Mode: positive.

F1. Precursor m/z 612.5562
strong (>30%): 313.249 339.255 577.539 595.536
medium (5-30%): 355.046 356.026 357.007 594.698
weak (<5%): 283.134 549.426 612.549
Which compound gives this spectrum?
Best ion formula, uncertain: C37H74NO5+. This scan alone may not settle the call. Observed at 60.0 min.

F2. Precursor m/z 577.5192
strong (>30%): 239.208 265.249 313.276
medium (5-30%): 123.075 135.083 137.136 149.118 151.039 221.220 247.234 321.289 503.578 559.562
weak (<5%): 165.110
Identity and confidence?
Best ion formula, uncertain: C37H69O4+. Observed at 60.1 min.

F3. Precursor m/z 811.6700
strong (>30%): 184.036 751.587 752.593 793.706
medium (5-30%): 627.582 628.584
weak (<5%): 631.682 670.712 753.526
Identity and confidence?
Best ion formula, uncertain: C47H92N2O6P+. Observed at 60.3 min.

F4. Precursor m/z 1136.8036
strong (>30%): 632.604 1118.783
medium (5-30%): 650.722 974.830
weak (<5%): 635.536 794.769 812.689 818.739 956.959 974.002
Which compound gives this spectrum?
Best ion formula, uncertain: C60H114NO18+. Observed at 60.8 min.

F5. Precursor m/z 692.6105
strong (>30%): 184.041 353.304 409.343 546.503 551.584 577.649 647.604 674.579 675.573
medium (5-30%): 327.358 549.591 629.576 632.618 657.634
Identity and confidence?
Reads as inorganic or metal-containing ion. Observed at 60.8 min.

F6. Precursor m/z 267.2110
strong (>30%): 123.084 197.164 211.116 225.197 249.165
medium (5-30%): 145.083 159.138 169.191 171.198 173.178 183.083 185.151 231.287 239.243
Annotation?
The ion is C20H27+. This scan alone may not settle the call. Some main peaks are unassigned, so the spectrum may be mixed. Observed at 61.2 min.

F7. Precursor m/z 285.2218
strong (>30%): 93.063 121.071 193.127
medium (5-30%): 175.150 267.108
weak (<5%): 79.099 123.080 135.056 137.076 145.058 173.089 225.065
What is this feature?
The ion is C20H29O+. This scan alone may not settle the call. Some main peaks are unassigned, so the spectrum may be mixed. Observed at 62.9 min.

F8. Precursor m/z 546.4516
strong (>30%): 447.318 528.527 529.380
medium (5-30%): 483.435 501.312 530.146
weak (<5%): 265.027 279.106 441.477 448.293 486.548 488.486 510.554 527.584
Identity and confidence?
Best ion formula, uncertain: C34H60NO4+. This scan alone may not settle the call. Some main peaks are unassigned, so the spectrum may be mixed. Observed at 63.0 min.

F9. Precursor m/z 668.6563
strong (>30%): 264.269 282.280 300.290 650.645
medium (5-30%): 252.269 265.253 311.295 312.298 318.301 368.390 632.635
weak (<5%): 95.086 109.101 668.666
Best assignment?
Tentatively the lipid Cer 42:0;O3 (C42H85NO4, [M+H]+). Observed at 64.0 min.
Peaks: 95.086: C7H11+ | 252.269: C17H34N+ | 264.269: C18H34N+ | 265.253: C18H33O+ | 282.280: C18H36NO+ | 300.290: C18H38NO2+ | 311.295: C20H39O2+ | 318.301: C18H40NO3+ | 368.390: C24H50NO+ | 632.635: C42H82NO2+ (2 H2O lost) | 650.645: C42H84NO3+ (H2O lost)

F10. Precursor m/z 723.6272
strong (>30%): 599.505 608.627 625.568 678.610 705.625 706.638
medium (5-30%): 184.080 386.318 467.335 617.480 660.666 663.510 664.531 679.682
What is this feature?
Best ion formula, uncertain: C48H83O4+. Observed at 64.3 min.

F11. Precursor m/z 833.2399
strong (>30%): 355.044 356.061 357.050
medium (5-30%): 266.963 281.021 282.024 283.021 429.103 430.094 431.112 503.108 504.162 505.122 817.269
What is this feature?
Reads as siloxane background ion. This scan alone may not settle the call. Observed at 64.4 min.

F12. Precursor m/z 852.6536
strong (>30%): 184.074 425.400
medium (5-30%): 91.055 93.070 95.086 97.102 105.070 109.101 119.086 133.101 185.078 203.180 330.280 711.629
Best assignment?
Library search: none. Formula: undetermined. By mass alone: 133.101 C10H13+, 119.086 C9H11+, 109.101 C8H13+, 105.070 C8H9+, 97.102 C7H13+, 95.086 C7H11+, 93.070 C7H9+, 91.055 C7H7+. Commonly read as 91.055 (benzyl or tropylium), though other structures fit. Observed at 64.7 min.

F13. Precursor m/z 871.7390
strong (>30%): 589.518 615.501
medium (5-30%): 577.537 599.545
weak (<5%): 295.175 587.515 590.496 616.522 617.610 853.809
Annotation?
Best ion formula, uncertain: C53H100NaO7+. This scan alone may not settle the call. Observed at 66.3 min.

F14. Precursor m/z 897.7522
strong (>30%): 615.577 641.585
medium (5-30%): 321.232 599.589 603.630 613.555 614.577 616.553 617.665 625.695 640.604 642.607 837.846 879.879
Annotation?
Best ion formula, uncertain: C55H102NaO7+. This scan alone may not settle the call. Observed at 66.8 min.

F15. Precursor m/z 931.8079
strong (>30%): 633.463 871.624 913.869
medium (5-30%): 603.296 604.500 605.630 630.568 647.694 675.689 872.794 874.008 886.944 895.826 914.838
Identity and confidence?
Best ion formula, uncertain: C57H107N2O7+. This ion alone may not settle the call. Observed at 66.8 min.

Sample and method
Source: Mus musculus
MS platform: LTQ Orbitrap Velos Pro
Study design: Lipidomics of mouse lung after infection with wild-type or mutant H7N9 influenza virus, compared with mock inoculation. Lungs were collected at 1, 2, 4 and 7 days after infection with about 5 biological replicates per group.
Material: lung
Method: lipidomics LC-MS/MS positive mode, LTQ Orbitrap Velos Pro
Time: 2 days
Title: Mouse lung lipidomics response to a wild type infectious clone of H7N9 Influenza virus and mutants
